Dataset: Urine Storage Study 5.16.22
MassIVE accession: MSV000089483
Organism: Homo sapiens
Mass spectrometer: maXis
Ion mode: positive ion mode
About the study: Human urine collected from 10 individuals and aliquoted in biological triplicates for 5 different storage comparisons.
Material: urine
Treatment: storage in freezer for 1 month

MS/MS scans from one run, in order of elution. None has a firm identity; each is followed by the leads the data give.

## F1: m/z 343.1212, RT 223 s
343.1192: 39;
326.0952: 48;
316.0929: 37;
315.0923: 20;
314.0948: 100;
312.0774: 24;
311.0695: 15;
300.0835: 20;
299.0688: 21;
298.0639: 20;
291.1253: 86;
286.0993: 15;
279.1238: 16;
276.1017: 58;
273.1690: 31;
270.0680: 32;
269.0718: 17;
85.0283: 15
C19H20ClN2O2+; most likely C19H19ClN2O2 as [M+H]+. No structure assigned.

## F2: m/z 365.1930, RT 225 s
365.1939: 10 = C16H33N2O3S2+ (precursor);
317.1883: 20 = C15H29N2O3S+ (CH4S lost);
270.1917: 7;
269.1901: 19;
254.1562: 16;
219.0882: 38 = C10H19OS2+ (C6H14N2O2 lost);
206.1528: 8;
171.0846: 36 = C9H15OS+ (C7H18N2O2S lost);
149.1320: 6 = C11H17+;
147.1152: 25;
135.1159: 7 = C10H15+;
130.0866: 31 = C6H12NO2+;
124.0824: 8;
123.0804: 100 = C8H11O+;
121.0645: 10 = C8H9O+;
109.0640: 6 = C7H9O+;
95.0862: 19 = C7H11+;
84.0810: 51 = C5H10N+
Tentative composition C16H33N2O3S2+. (p = 0.58).
Chance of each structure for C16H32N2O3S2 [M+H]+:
- CSCCC(CCCCC(=O)NCCCCC(N)C(=O)O)SC (in silico) (0.12)
- something else (0.88)

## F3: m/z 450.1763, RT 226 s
276.1594: 77 = C16H22NO3+ (C6H6O6 lost);
275.1466: 24;
274.1438: 100 = C16H20NO3+ (C6H8O6 lost);
259.0966: 29 = C15H15O4+ (C7H13NO5 lost);
237.1109: 14;
217.1586: 14 = C15H21O+;
203.1413: 14;
196.1054: 15;
195.1012: 82 = C11H15O3+;
189.0541: 56 = C11H9O3+;
161.1310: 14;
153.1273: 24 = C10H17O+;
152.1065: 13 = C9H14NO+;
149.0592: 58 = C9H9O2+;
147.1180: 23;
135.1172: 24 = C10H15+;
121.0640: 13 = C8H9O+;
109.1017: 12 = C8H13+
C22H28NO9+; most likely C22H27NO9 as [M+H]+. No structure assigned. (p = 0.76).
Chance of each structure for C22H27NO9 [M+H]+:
- O=C(O)C1OC(Oc2cc(C=CC=CC(=O)N3CCCCC3)ccc2O)C(O)C(O)C1O (0.22)
- O=C(O)C1OC(Oc2ccc(C=CC=CC(=O)N3CCCCC3)cc2O)C(O)C(O)C1O (in silico) (0.09)
- something else (0.69)

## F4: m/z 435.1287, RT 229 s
260.1012: 4;
259.0969: 21 = C15H15O4+ (C6H8O6 lost);
241.0870: 8;
213.0913: 8 = C14H13O2+;
180.1122: 4;
179.1077: 4;
166.0598: 4;
165.0547: 25 = C9H9O3+;
161.1313: 7;
150.0634: 12;
149.0597: 100 = C9H9O2+;
147.1160: 5 = C11H15+;
137.0595: 11 = C8H9O2+;
135.1171: 12 = C10H15+;
133.0995: 4;
122.0695: 4;
121.0647: 36 = C8H9O+;
107.0860: 6 = C8H11+
C21H23O10+; most likely C21H22O10 as [M+H]+. No structure assigned. (p = 0.86).
Chance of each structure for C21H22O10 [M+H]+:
- CC(C(=O)c1ccc(OC2OC(C(=O)O)C(O)C(O)C2O)cc1O)c1ccc(O)cc1 (0.33)
- something else (0.67)

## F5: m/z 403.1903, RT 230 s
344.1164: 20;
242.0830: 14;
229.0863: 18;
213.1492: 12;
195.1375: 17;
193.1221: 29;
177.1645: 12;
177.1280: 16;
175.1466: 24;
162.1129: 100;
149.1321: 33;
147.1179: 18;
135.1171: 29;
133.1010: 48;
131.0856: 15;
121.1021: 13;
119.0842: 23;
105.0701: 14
Mass differences fit C3H9N to 344.1164. Fragments with one fitting formula: 162.1129 C7H16NO3+, 149.1321 C11H17+, 135.1171 C10H15+, 133.1010 C10H13+, 131.0856 C10H11+, 105.0701 C8H9+.

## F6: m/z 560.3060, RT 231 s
384.2746: 18 = C21H38NO5+ (C6H8O6 lost);
331.2261: 58 = C21H31O3+;
315.2321: 57 = C21H31O2+;
313.2158: 52;
297.2218: 100 = C21H29O+;
295.2055: 39 = C21H27O+;
285.2188: 20;
283.2092: 22;
279.2124: 60;
273.2217: 54 = C19H29O+;
271.2044: 28;
267.2099: 27 = C20H27+;
255.2118: 68;
253.1945: 25 = C19H25+;
197.1316: 20 = C15H17+;
159.0278: 43;
147.1163: 22 = C11H15+;
141.0181: 45 = C6H5O4+
C27H46NO11+; most likely C27H42O11 as [M+NH4]+. No structure assigned. (p = 0.74).
Chance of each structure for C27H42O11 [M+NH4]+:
- CC12CCC(O)CC1CCC1C2C(O)CC2(C)C1CCC2(O)C(=O)COC1OC(C(=O)O)C(O)C(O)C1O (0.28)
- CC12CCC(OC3OC(C(=O)O)C(O)C(O)C3O)CC1CCC1C2C(O)CC2(C)C1CCC2(O)C(=O)CO (0.07)
- Cortolone-3-glucuronide, CC12CC(OC3OC(C(=O)O)C(O)C(O)C3O)CCC1CCC1C2C(=O)CC2(C)C1CCC2(O)C(O)CO (0.06)
- CC12CC(=O)C(OC3OC(C(=O)O)C(O)C(O)C3O)CC1CCC1C2C(O)CC2(C)C1CCC2(O)CCO (0.04)
- something else (0.55)

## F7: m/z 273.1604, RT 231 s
273.1596: 11 = C16H21N2O2+ (precursor);
229.1431: 3;
228.1388: 20 = C15H18NO+ (CH3NO lost);
211.1309: 15;
210.1277: 100 = C15H16N+ (CH5NO2 lost);
196.1111: 8 = C14H14N+ (C2H7NO2 lost);
182.0966: 8 = C13H12N+ (C3H9NO2 lost);
169.0864: 3;
168.0796: 3;
158.0971: 7 = C11H12N+ (C5H9NO2 lost);
156.0811: 20 = C11H10N+ (C5H11NO2 lost);
145.0839: 4;
144.0804: 46 = C10H10N+ (C6H11NO2 lost);
143.0723: 5;
130.0865: 5 = C6H12NO2+ (C10H9N lost);
130.0493: 5;
129.0683: 3;
84.0808: 24 = C5H10N+ (C11H11NO2 lost)
C16H21N2O2+; most likely C16H20N2O2 as [M+H]+. No structure assigned. This scan alone may not settle the call. (p = 0.82)

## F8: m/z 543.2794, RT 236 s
347.2211: 24 = C21H31O4+ (C6H12O7 lost);
332.2301: 24;
331.2270: 100 = C21H31O3+;
329.2104: 26 = C21H29O3+;
314.2201: 9;
313.2160: 35 = C21H29O2+;
311.1996: 10;
295.2056: 21 = C21H27O+;
283.2045: 18;
272.2089: 15;
271.2056: 80 = C19H27O+;
269.1914: 9;
254.1987: 8;
253.1948: 35 = C19H25+;
161.0961: 13 = C11H13O+;
159.0283: 13 = C6H7O5+;
149.1326: 9 = C11H17+;
141.0176: 34 = C6H5O4+
[M+H]+ of C27H42O11; a weak lead is Cortolone-3-glucuronide, CC12CC(OC3OC(C(=O)O)C(O)C(O)C3O)CCC1CCC1C2C(=O)CC2(C)C1CCC2(O)C(O)CO or something close to it. (p = 0.51).
Chance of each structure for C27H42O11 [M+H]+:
- CC12CCC(OC3OC(C(=O)O)C(O)C(O)C3O)CC1CCC1C2C(=O)CC2(C)C1CCC2(O)C(O)CO (0.23)
- Cortolone-3-glucuronide, CC12CC(OC3OC(C(=O)O)C(O)C(O)C3O)CCC1CCC1C2C(=O)CC2(C)C1CCC2(O)C(O)CO (0.13)
- CC12CCC(O)CC1CCC1C2C(O)CC2(C)C1CCC2(O)C(=O)COC1OC(C(=O)O)C(O)C(O)C1O (0.05)
- something else (0.59)

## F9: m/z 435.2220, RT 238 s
432.3483: 14;
311.2000: 19;
223.1694: 73 = C14H23O2+;
223.0963: 37 = C12H15O4+;
205.1580: 35 = C14H21O+;
195.1746: 9 = C13H23O+;
187.1483: 14 = C14H19+;
181.0861: 100 = C10H13O3+;
177.1638: 13 = C13H21+;
163.1471: 16;
141.0178: 26 = C6H5O4+;
139.1115: 46 = C9H15O+;
135.0792: 10;
121.0999: 13;
113.0954: 23 = C7H13O+;
107.0849: 15 = C8H11+;
99.0797: 10 = C6H11O+;
85.1012: 10 = C6H13+
C20H35O10+; most likely C20H34O10 as [M+H]+. No structure assigned. (p = 0.84)

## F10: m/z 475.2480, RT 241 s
475.2482: 100 = C22H39N2O7S+ (precursor);
314.2346: 8;
313.2270: 7 = C20H29N2O+ (C2H10O6S lost);
298.2009: 9 = C16H28NO4+ (C6H11NO3S lost);
256.1539: 18 = C13H22NO4+;
254.1471: 14;
253.1439: 91 = C14H21O4+;
169.1215: 23 = C10H17O2+;
165.0917: 14 = C10H13O2+;
164.0379: 16 = C5H10NO3S+;
151.1116: 30 = C10H15O+;
144.1027: 34 = C7H14NO2+;
133.1017: 9 = C10H13+;
130.0860: 23 = C6H12NO2+;
123.1172: 13 = C9H15+;
122.0263: 26 = C3H8NO2S+;
109.1014: 9 = C8H13+;
85.0287: 64 = C4H5O2+
C22H39N2O7S+; most likely C22H38N2O7S as [M+H]+. No structure assigned. (p = 0.81).
Chance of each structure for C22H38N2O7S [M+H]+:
- CCCCCC=CC(CC(=O)OC(CC(=O)[O-])C[N+](C)(C)C)SCC(NC(C)=O)C(=O)O (in silico) (0.17)
- something else (0.83)

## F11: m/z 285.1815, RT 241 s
157.1028: 7;
155.0842: 7;
149.1321: 11 = C11H17+ (C3H8N2O4 lost);
147.0770: 19 = C5H11N2O3+ (C9H14O lost);
145.1017: 15 = C11H13+ (C3H12N2O4 lost);
139.1106: 26;
131.0840: 8;
130.0497: 100 = C5H8NO3+ (C9H17NO lost);
129.0678: 10;
121.1025: 7;
119.0860: 11 = C9H11+ (C5H14N2O4 lost);
102.0552: 7 = C4H8NO2+ (C10H17NO2 lost);
95.0858: 9 = C7H11+ (C7H14N2O4 lost);
91.0537: 6 = C7H7+ (C7H18N2O4 lost);
85.0290: 9 = C4H5O2+;
84.0452: 65 = C4H6NO+;
83.0594: 8 = C4H7N2+;
79.0546: 9 = C6H7+
The ion is C14H25N2O4+. This scan alone may not settle the call. (p = 0.96)

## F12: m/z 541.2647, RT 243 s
348.2254: 22;
347.2228: 94 = C21H31O4+ (C6H10O7 lost);
330.2149: 23;
329.2121: 100 = C21H29O3+;
317.2116: 7 = C20H29O3+;
312.2041: 7;
311.2018: 32;
301.2180: 7;
299.2000: 16 = C20H27O2+;
293.1908: 10 = C21H25O+;
283.2050: 7 = C20H27O+;
271.2067: 15;
269.1901: 14 = C19H25O+;
253.1947: 8 = C19H25+;
243.1744: 11 = C17H23O+;
225.1645: 7 = C17H21+;
149.1323: 13 = C11H17+;
141.0182: 9 = C6H5O4+
[M+H]+ of C27H40O11; a weak lead is CC12CCC(OC3OC(C(=O)O)C(O)C(O)C3O)CC1CCC1C2C(=O)CC2(C)C1CCC2(O)C(=O)CO or something close to it. (p = 0.52).
Chance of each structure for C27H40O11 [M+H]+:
- CC12CCC(OC3OC(C(=O)O)C(O)C(O)C3O)CC1CCC1C2C(=O)CC2(C)C1CCC2(O)C(=O)CO (0.33)
- CC12CCC(O)CC1CCC1C2C(=O)CC2(C)C1CCC2(O)C(=O)COC1OC(C(=O)O)C(O)C(O)C1O (0.23)
- something else (0.44)

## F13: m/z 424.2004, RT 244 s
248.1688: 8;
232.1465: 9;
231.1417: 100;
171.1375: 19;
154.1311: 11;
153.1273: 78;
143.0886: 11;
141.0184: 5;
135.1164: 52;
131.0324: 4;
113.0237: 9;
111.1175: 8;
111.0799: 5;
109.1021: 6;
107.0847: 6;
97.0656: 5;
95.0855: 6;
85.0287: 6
Fragments with one fitting formula: 153.1273 C10H17O+, 135.1164 C10H15+, 113.0237 C5H5O3+, 95.0855 C7H11+, 85.0287 C4H5O2+. Tentative formulas, best first: C18H34NO8S+ 0.47.

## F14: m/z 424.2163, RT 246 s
231.1566: 4;
213.1489: 20 = C12H21O3+;
191.1064: 4;
186.1577: 10;
185.1537: 90 = C11H21O2+;
168.1456: 16;
167.1431: 100 = C11H19O+;
165.0897: 8;
150.1354: 9;
149.1323: 69 = C11H17+;
125.1333: 4 = C9H17+;
125.0955: 5 = C8H13O+;
121.1015: 5 = C9H13+;
111.0815: 5;
109.1011: 5 = C8H13+;
97.0651: 7 = C6H9O+;
93.0697: 4;
85.0287: 4 = C4H5O2+
C18H34NO10+; most likely C18H30O10 as [M+NH4]+. No structure assigned. (p = 0.78)

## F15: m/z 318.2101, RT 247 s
205.1588: 39 = C14H21O+ (C2H11NO2S lost);
187.1475: 41 = C14H19+ (C2H13NO3S lost);
163.1483: 92 = C12H19+ (C4H13NO3S lost);
161.1314: 34;
149.0967: 34 = C10H13O+ (C6H19NO2S lost);
145.1012: 58 = C11H13+ (C5H19NO3S lost);
135.1165: 38 = C10H15+ (C6H17NO3S lost);
135.0804: 25 = C9H11O+ (C7H21NO2S lost);
131.0848: 40 = C10H11+ (C6H21NO3S lost);
121.1004: 89 = C9H13+ (C7H19NO3S lost);
119.0853: 23 = C9H11+ (C7H21NO3S lost);
109.1002: 48;
107.0855: 78 = C8H11+;
95.0856: 100 = C7H11+;
93.0700: 56 = C7H9+;
91.0548: 31 = C7H7+;
81.0700: 57 = C6H9+;
79.0541: 30 = C6H7+
Tentative composition C16H32NO3S+. (p = 0.50)

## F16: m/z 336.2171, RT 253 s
336.2181: 23 = C19H30NO4+ (precursor);
278.1463: 3;
277.1439: 18 = C16H21O4+ (C3H9N lost);
175.1115: 14 = C12H15O+ (C7H15NO3 lost);
157.0497: 9 = C7H9O4+ (C12H21N lost);
148.1203: 4;
147.1171: 36 = C11H15+ (C8H15NO4 lost);
144.1017: 12 = C7H14NO2+ (C12H16O2 lost);
133.1010: 6 = C10H13+;
133.0658: 8 = C9H9O+;
131.0850: 14 = C10H11+;
129.0704: 3;
119.0849: 8 = C9H11+;
109.0647: 3;
107.0850: 3;
105.0696: 14 = C8H9+;
91.0540: 10 = C7H7+;
85.0286: 100 = C4H5O2+
C19H30NO4+; most likely C19H29NO4 as [M+H]+. No structure assigned. (p = 0.74)

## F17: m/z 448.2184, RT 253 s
238.1511: 9;
237.1855: 24 = C15H25O2+;
237.1490: 50 = C14H21O3+;
235.1327: 7 = C14H19O3+;
219.1383: 13 = C14H19O2+;
217.1232: 7 = C14H17O2+;
189.1641: 7 = C14H21+;
182.0899: 8;
181.0862: 100 = C10H13O3+;
177.1272: 9 = C12H17O+;
165.1271: 7 = C11H17O+;
137.1315: 4;
135.1161: 6 = C10H15+;
135.0804: 24 = C9H11O+;
133.1017: 4 = C10H13+;
113.0245: 5;
109.1006: 5 = C8H13+;
95.0854: 5 = C7H11+
Tentative composition C20H34NO10+. (p = 0.54)

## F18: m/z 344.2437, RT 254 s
344.2443: 79 = C18H34NO5+ (precursor);
285.1713: 8;
162.1121: 2;
145.1066: 2;
145.0466: 3;
144.1022: 19 = C7H14NO2+;
142.1300: 4;
141.1275: 41 = C9H17O+;
124.1203: 13;
123.1165: 100 = C9H15+;
95.0856: 3;
93.0685: 2;
85.0293: 10 = C4H5O2+;
83.0855: 3;
82.0745: 4;
81.0700: 50 = C6H9+;
67.0547: 5 = C5H7+
C18H34NO5+; most likely C18H33NO5 as [M+H]+. No structure assigned. (p = 0.86)

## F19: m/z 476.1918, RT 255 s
301.1642: 16;
300.1595: 81 = C18H22NO3+ (C6H8O6 lost);
255.1580: 28;
239.1667: 19 = C17H21N+•;
223.1326: 39 = C13H19O3+;
216.0739: 17;
215.0704: 100 = C13H11O3+;
197.0602: 36 = C13H9O2+;
187.0745: 21 = C12H11O2+;
175.0398: 20 = C10H7O3+;
169.0640: 46 = C12H9O+;
159.1162: 14 = C12H15+;
149.1327: 14 = C11H17+;
149.0594: 13 = C9H9O2+;
141.0691: 20 = C11H9+;
121.1011: 18 = C9H13+;
112.0760: 59 = C6H10NO+;
107.0870: 14
Tentative composition C24H30NO9+. (p = 0.55)

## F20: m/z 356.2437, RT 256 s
356.2435: 79 = C19H34NO5+ (precursor);
297.1716: 5;
213.0754: 5 = C10H13O5+ (C9H21N lost);
154.1309: 4;
153.1268: 29 = C10H17O+;
144.1019: 18 = C7H14NO2+;
136.1195: 11;
135.1167: 100 = C10H15+;
111.0802: 5 = C7H11O+;
109.1011: 17 = C8H13+;
107.0853: 31 = C8H11+;
97.0646: 11 = C6H9O+;
95.0849: 7 = C7H11+;
93.0700: 26 = C7H9+;
91.0540: 6 = C7H7+;
85.0289: 11 = C4H5O2+;
81.0704: 7 = C6H9+;
79.0545: 10 = C6H7+
C19H34NO5+; most likely C19H33NO5 as [M+H]+. No structure assigned. (p = 0.71)

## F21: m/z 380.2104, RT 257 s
380.2097: 9 = C17H34NO6S+ (precursor);
362.1978: 13;
326.1816: 8;
232.1449: 18;
231.1410: 70 = C12H23O2S+ (C5H11NO4 lost);
171.1369: 35;
154.1297: 6;
153.1271: 100 = C10H17O+;
143.0889: 6 = C8H15S+;
136.1194: 8;
135.1159: 99 = C10H15+;
109.1016: 9 = C8H13+;
107.0844: 8;
101.0615: 9;
97.0641: 15 = C6H9O+;
95.0856: 14 = C7H11+;
93.0542: 8 = C3H9O3+;
87.0451: 7
Tentative composition C17H34NO6S+. (p = 0.58)

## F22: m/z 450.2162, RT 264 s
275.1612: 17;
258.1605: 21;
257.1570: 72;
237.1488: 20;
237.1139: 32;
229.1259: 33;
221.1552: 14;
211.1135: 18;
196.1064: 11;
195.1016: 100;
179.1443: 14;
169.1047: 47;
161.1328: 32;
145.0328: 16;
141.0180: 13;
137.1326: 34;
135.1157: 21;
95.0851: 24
Fragments with one fitting formula: 161.1328 C12H17+, 137.1326 C10H17+, 95.0851 C7H11+.

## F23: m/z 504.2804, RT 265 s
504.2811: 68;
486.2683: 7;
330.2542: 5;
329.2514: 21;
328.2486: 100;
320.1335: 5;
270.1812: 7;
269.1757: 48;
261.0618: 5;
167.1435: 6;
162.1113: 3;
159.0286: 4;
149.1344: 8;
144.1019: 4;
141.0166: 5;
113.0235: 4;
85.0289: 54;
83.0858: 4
Mass differences fit C6H8O6 to 328.2486. Fragments with one fitting formula: 167.1435 C11H19O+, 85.0289 C4H5O2+.

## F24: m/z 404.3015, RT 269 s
404.3038: 24 = C21H42NO6+ (precursor);
402.2841: 100;
325.2038: 13;
199.1697: 18 = C12H23O2+;
197.1911: 20;
189.1658: 13;
181.1591: 25 = C12H21O+;
163.1483: 49 = C12H19+;
155.1439: 25 = C10H19O+;
144.1013: 16 = C7H14NO2+;
137.1311: 16;
123.1167: 7 = C9H15+;
121.1010: 20 = C9H13+;
107.0873: 10;
97.0639: 10 = C6H9O+;
95.0850: 18 = C7H11+;
93.0705: 8 = C7H9+;
85.0287: 28 = C4H5O2+
Tentative composition C21H42NO6+. (p = 0.55)

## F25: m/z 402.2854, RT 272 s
402.2851: 100 = C21H40NO6+ (precursor);
325.2020: 8 = C18H29O5+ (C3H11NO lost);
241.1814: 5;
199.1696: 19 = C12H23O2+;
181.1585: 19 = C12H21O+;
164.1516: 6;
163.1475: 30 = C12H19+;
156.1465: 7;
155.1433: 45 = C10H19O+;
144.1014: 17 = C7H14NO2+;
137.1322: 32 = C10H17+;
135.1166: 5 = C10H15+;
121.1006: 23 = C9H13+;
107.0846: 12 = C8H11+;
95.0856: 34 = C7H11+;
85.0275: 6 = C4H5O2+;
81.0704: 13 = C6H9+;
79.0539: 5 = C6H7+
C21H40NO6+; most likely C21H39NO6 as [M+H]+. No structure assigned. (p = 0.90)
